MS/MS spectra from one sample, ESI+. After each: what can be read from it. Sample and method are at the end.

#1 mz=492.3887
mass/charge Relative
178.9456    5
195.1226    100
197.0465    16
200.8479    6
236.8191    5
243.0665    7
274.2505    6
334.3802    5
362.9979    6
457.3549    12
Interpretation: Ranked ion formulas (unconfirmed): C26H54NO7+ 0.23. It comes off at 176 s.

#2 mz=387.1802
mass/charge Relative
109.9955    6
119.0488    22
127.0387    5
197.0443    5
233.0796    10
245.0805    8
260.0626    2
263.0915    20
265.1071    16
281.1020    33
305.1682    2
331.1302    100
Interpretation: Ranked ion formulas (unconfirmed): C22H27O6+ 0.61. Under C22H27O6+: peaks explained: 281.1020 C14H17O6+, 119.0488 C8H7O+. It comes off at 195 s.

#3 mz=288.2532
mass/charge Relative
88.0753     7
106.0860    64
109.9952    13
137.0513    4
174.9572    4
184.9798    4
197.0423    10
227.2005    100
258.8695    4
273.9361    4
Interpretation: Peaks explained: 227.2005 C14H27O2+, 106.0860 C4H12NO2+, 88.0753 C4H10NO+. [M+H]+ of C16H33NO3; a weak lead is Lauryl diethanolamide, CCCCCCCCCCCC(=O)N(CCO)CCO or something close to it. Likely class: Fatty Acyls. It comes off at 200 s.
Possible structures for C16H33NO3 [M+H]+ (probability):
  Lauryl diethanolamide, CCCCCCCCCCCC(=O)N(CCO)CCO, p=55%
  2-(2-hydroxyethylamino)ethyl dodecanoate, CCCCCCCCCCCC(=O)OCCNCCO, p=7%
  something else, p=38%

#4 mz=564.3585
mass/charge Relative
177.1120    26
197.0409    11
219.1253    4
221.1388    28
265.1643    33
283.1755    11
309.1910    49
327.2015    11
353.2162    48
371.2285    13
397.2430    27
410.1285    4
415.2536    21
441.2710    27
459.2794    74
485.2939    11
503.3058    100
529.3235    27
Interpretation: Losses from the precursor: H2O + NH3 to 529.3235. Assigned ions: 503.3058 C22H47O12+, 459.2794 C20H43O11+, 309.1910 C14H29O7+, 265.1643 C12H25O6+. [M+NH4]+ of C24H50O13; best candidate, uncertain: dodecaethylene glycol, OCCOCCOCCOCCOCCOCCOCCOCCOCCOCCOCCOCCO. Likely class: Organooxygen compounds. It comes off at 219 s.
Possible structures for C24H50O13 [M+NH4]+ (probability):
  dodecaethylene glycol, OCCOCCOCCOCCOCCOCCOCCOCCOCCOCCOCCOCCO, p=67%
  something else, p=33%

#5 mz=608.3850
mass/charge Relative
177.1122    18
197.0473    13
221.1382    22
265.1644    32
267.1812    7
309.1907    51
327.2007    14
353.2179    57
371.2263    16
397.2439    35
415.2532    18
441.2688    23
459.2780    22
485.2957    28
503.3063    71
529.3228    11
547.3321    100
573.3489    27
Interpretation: Losses from the precursor: H2O + NH3 to 573.3489. Fragment formulas: 573.3489 C26H53O13+, 547.3321 C24H51O13+, 503.3063 C22H47O12+, 309.1907 C14H29O7+, 265.1644 C12H25O6+, 221.1382 C10H21O5+. [M+NH4]+ of C26H54O14; best candidate, uncertain: HO-PEG13-OH, OCCOCCOCCOCCOCCOCCOCCOCCOCCOCCOCCOCCOCCO. It comes off at 220 s.
Possible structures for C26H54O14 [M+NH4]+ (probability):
  HO-PEG13-OH, OCCOCCOCCOCCOCCOCCOCCOCCOCCOCCOCCOCCOCCO, p=67%
  something else, p=33%

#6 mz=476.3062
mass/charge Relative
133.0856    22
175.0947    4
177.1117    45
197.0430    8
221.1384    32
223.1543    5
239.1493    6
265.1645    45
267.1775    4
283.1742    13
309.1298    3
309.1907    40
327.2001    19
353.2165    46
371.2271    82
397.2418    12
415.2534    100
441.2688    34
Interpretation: Losses from the precursor: H2O + NH3 to 441.2688. Fragment formulas: 415.2534 C18H39O10+, 371.2271 C16H35O9+, 177.1117 C8H17O4+. [M+NH4]+ of C20H42O11; best candidate, uncertain: decaethylene glycol, OCCOCCOCCOCCOCCOCCOCCOCCOCCOCCO. Likely class: Organooxygen compounds. It comes off at 223 s.
Possible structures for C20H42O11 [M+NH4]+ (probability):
  decaethylene glycol, OCCOCCOCCOCCOCCOCCOCCOCCOCCOCCO, p=53%
  CC(O)OCCOCCOCCOCCOCCOCCOCCOCCOCCO (in silico), p=5%
  something else, p=42%

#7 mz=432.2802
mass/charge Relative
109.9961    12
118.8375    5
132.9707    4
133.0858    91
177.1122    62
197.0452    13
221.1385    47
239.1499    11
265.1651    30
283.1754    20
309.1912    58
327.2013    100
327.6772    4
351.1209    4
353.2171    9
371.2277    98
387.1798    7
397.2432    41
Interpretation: Losses from the precursor: H2O + NH3 to 397.2432. [M+NH4]+ of C18H38O10; best candidate, uncertain: Nonaethylene glycol, OCCOCCOCCOCCOCCOCCOCCOCCOCCO. Likely class: Organooxygen compounds. It comes off at 225 s.
Possible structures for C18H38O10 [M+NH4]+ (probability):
  Nonaethylene glycol, OCCOCCOCCOCCOCCOCCOCCOCCOCCO, p=61%
  CC(O)OCCOCCOCCOCCOCCOCCOCCOCCO (in silico), p=4%
  something else, p=35%

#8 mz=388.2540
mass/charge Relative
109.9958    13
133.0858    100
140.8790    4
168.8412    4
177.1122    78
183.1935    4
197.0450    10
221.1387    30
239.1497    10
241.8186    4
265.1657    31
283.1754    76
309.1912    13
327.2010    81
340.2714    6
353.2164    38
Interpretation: Losses from the precursor: H2O + NH3 to 353.2164. Ion formula probably C16H38NO9+. This ion alone may not settle the call. It comes off at 231 s.

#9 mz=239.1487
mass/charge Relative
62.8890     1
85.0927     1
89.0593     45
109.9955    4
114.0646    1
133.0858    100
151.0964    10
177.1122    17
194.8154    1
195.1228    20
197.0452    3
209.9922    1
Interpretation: Fragment formulas: 195.1228 C8H19O5+, 133.0858 C6H13O3+, 89.0593 C4H9O2+. Likely pentaethylene glycol, OCCOCCOCCOCCOCCO (C10H22O6, [M+H]+). Likely class: Organooxygen compounds. It comes off at 263 s.
Possible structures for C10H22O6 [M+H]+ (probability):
  pentaethylene glycol, OCCOCCOCCOCCOCCO, p=88%
  something else, p=12%

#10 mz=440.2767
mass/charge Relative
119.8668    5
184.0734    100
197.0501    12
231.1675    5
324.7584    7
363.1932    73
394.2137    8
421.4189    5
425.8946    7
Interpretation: Main product ions: 363.1932 C17H32O6P+, 184.0734 C5H15NO4P+. Tentatively the lipid LPC 12:0 (C20H42NO7P, [M+H]+). It comes off at 272 s.

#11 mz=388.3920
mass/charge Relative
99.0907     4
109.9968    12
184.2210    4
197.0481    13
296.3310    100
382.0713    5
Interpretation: [M]+ of C27H50N; probably N-Benzyldimethylstearyl ammonium, CCCCCCCCCCCCCCCCCC[N+](C)(C)Cc1ccccc1 or a near isomer. Likely class: Benzene and substituted derivatives. It comes off at 283 s.
Possible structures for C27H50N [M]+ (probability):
  N-Benzyldimethylstearyl ammonium, CCCCCCCCCCCCCCCCCC[N+](C)(C)Cc1ccccc1, p=32%
  something else, p=68%

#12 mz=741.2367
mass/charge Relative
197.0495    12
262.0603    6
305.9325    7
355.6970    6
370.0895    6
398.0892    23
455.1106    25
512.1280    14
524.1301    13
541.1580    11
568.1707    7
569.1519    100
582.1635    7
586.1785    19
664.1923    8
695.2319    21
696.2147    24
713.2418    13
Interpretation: Losses from the precursor: CO to 713.2418, CH3NO to 696.2147, CH2O2 to 695.2319. It comes off at 287 s.

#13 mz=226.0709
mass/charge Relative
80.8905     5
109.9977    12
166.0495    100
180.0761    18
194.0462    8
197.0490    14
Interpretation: Losses from the precursor: C2H4O2 to 166.0495. Ranked ion formulas (unconfirmed): C10H12NO5+ 0.24. It comes off at 327 s.

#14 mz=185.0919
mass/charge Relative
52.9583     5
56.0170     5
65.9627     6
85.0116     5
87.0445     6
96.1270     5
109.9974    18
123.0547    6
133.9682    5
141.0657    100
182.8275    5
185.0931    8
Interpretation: Peaks explained: 141.0657 C6H9N2O2+, 123.0547 C6H7N2O+, 87.0445 C4H7O2+. Likely formula C8H12N2O3 ([M+H]+, ion C8H13N2O3+). It comes off at 331 s.

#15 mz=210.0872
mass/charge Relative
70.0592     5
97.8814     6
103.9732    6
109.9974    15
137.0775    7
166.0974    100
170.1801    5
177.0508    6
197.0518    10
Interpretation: Losses from the precursor: CO2 to 166.0974. Ranked ion formulas (unconfirmed): C9H12N3O3+ 0.29. It comes off at 344 s.

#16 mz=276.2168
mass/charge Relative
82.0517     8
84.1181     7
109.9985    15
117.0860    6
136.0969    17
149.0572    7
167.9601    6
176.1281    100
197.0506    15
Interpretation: Fragment formulas: 176.1281 C8H18NO3+, 136.0969 C5H14NO3+. Ion formula probably C14H30NO4+. It comes off at 393 s.
Possible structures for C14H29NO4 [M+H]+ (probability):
  CC1(C)CC(O)CC(C)(C)N1CC(O)COCCO (in silico), p=14%
  something else, p=86%

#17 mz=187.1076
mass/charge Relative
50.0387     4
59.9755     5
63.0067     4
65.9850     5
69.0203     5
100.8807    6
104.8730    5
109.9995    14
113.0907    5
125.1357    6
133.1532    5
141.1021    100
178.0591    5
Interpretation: Losses from the precursor: CH2O2 to 141.1021. Likely formula C8H14N2O3 ([M+H]+, ion C8H15N2O3+). This scan alone may not settle the call. It comes off at 445 s.

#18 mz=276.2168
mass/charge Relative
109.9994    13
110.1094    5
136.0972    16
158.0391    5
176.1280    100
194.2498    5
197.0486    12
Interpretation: Assigned ions: 176.1280 C8H18NO3+, 136.0972 C5H14NO3+. Ion formula probably C14H30NO4+. It comes off at 458 s.
Possible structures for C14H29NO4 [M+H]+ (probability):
  CC1(C)CC(O)CC(C)(C)N1CC(O)COCCO (in silico), p=14%
  something else, p=86%

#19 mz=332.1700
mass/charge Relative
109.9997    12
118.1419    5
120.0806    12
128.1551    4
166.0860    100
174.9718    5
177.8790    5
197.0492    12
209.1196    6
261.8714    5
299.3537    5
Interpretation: Low-mass fragments fit 120.0806 C8H10N+. Ranked ion formulas (unconfirmed): C15H26NO7+ 0.35. It comes off at 459 s.

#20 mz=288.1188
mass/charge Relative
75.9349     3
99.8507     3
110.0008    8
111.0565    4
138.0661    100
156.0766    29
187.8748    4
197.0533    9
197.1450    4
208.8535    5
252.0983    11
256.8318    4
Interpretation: Losses from the precursor: 2 H2O to 252.0983, C5H8O4 to 156.0766. Ranked ion formulas (unconfirmed): C9H23NO7P+ 0.21. It comes off at 501 s.

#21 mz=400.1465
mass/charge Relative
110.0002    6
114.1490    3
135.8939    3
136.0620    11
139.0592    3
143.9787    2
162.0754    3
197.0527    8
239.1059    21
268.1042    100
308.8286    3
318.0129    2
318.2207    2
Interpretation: Losses from the precursor: C5H8O4 to 268.1042. Fragment formulas: 268.1042 C10H14N5O4+, 136.0620 C5H6N5+. Ion formula probably C15H22N5O8+. It comes off at 512 s.
Possible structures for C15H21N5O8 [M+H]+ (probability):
  OCC1OC(Nc2ncnc3c2ncn3C2OC(CO)C(O)C2O)C(O)C1O, p=19%
  Nc1ncnc2c1ncn2C1OC(COC2OC(CO)C(O)C2O)C(O)C1O, p=11%
  N=c1c2ncn(C3OC(CO)C(O)C3O)c2ncn1C1OC(CO)C(O)C1O, p=6%
  Nc1ncnc2c1ncn2C1OC(COC2OCC(O)C(O)C2O)C(O)C1O, p=5%
  something else, p=59%

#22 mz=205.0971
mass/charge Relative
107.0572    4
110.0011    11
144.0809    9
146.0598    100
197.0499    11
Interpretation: Likely formula C11H12N2O2 ([M+H]+, ion C11H13N2O2+). It comes off at 538 s.

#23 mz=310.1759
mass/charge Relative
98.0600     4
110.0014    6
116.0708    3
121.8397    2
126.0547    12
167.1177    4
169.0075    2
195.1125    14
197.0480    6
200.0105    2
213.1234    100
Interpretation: Peaks explained: 213.1234 C10H17N2O3+, 195.1125 C10H15N2O2+, 126.0547 C6H8NO2+, 98.0600 C5H8NO+. [M+H]+ of C15H23N3O4; a weak lead is Pro-Pro-Pro, O=C(O)C1CCCN1C(=O)C1CCCN1C(=O)C1CCCN1 or something close to it. It comes off at 598 s.
Possible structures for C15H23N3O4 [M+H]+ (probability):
  Pro-Pro-Pro, O=C(O)C1CCCN1C(=O)C1CCCN1C(=O)C1CCCN1, p=63%
  something else, p=37%

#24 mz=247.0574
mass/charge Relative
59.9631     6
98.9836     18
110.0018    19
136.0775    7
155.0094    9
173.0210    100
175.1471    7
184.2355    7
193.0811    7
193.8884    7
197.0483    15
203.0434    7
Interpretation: Ranked ion formulas (unconfirmed): C6H16O8P+ 0.24. It comes off at 607 s.

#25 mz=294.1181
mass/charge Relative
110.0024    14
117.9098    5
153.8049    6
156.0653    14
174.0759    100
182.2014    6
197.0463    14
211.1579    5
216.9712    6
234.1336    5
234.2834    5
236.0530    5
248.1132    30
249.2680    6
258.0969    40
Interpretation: Losses from the precursor: 2 H2O to 258.0969, CH2O2 to 248.1132. Low-mass fragments fit 156.0653 C7H10NO3+. It comes off at 622 s.

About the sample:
Organism or sample type: Schizosaccharomyces pombe
Acquired on: LTQ Orbitrap Classic (Thermo Scientific)
Material: cell extract
Data set: MetaboLights MTBLS316 - GNPS Specific biomarkers for stochastic division patterns and starvation-induced quiescence under limited glucose levels in fission yeast
